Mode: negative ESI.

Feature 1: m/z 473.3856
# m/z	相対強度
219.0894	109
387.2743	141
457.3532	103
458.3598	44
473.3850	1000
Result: Tentative composition C27H53O6-. This ion alone may not settle the call. Confidence 0.70. Eluted at 661 s.

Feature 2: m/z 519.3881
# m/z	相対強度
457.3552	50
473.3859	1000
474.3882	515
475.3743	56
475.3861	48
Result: Main product ions: 473.3859 C27H53O6-, 457.3552 C26H49O6-. Tentative composition C28H55O8-. Confidence 0.72. Eluted at 662 s.

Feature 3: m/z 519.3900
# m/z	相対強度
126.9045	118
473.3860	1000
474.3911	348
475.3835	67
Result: Tentative composition C28H55O8-. Confidence 0.72. Eluted at 665 s.

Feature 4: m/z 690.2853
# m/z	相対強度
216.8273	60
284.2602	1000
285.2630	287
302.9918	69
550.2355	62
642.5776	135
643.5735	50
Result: Formula candidates: C37H44N3O8S-, score 0.12. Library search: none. Eluted at 686 s.

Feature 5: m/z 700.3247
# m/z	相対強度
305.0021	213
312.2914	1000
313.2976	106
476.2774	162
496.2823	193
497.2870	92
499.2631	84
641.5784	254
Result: Formula candidates: C37H51NO10P-, score 0.21. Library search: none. Eluted at 693 s.

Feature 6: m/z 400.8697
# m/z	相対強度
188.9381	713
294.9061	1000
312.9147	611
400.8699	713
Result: Reads as inorganic or metal-containing ion. Confidence 0.80. Eluted at 715 s.

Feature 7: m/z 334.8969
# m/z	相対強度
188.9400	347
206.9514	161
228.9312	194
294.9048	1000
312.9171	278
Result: Reads as inorganic or metal-containing ion. Confidence 0.80. Eluted at 715 s.

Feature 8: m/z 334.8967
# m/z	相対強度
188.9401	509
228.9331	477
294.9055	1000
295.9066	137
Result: Reads as inorganic or metal-containing ion. Confidence 0.80. Eluted at 716 s.

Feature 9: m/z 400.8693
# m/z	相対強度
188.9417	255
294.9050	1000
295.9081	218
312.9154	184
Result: Reads as inorganic or metal-containing ion. Confidence 0.80. Eluted at 716 s.

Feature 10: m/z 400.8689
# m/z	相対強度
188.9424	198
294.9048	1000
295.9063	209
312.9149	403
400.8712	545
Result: Reads as inorganic or metal-containing ion. Confidence 0.80. Eluted at 717 s.

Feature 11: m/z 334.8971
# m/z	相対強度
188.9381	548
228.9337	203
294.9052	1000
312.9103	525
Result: Reads as inorganic or metal-containing ion. Confidence 0.80. Eluted at 717 s.

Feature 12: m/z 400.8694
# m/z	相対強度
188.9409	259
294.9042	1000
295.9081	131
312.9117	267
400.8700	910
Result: Reads as inorganic or metal-containing ion. Confidence 0.80. Eluted at 719 s.

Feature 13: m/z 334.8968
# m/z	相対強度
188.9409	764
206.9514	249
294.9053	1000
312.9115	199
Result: Reads as inorganic or metal-containing ion. Confidence 0.80. Eluted at 719 s.

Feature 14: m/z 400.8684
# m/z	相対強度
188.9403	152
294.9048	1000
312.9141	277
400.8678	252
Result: Reads as inorganic or metal-containing ion. Confidence 0.80. Eluted at 720 s.

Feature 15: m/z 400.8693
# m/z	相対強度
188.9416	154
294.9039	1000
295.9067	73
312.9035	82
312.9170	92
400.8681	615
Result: Reads as inorganic or metal-containing ion. Confidence 0.80. Eluted at 721 s.

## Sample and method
Organism or sample type: Asparagopsis taxiformis
MS platform: Bruker timsTOF
This injection: material: gametophyte thalli; sampling year: 2023; time: Spring; extract: crude extract; month: 4
Dataset: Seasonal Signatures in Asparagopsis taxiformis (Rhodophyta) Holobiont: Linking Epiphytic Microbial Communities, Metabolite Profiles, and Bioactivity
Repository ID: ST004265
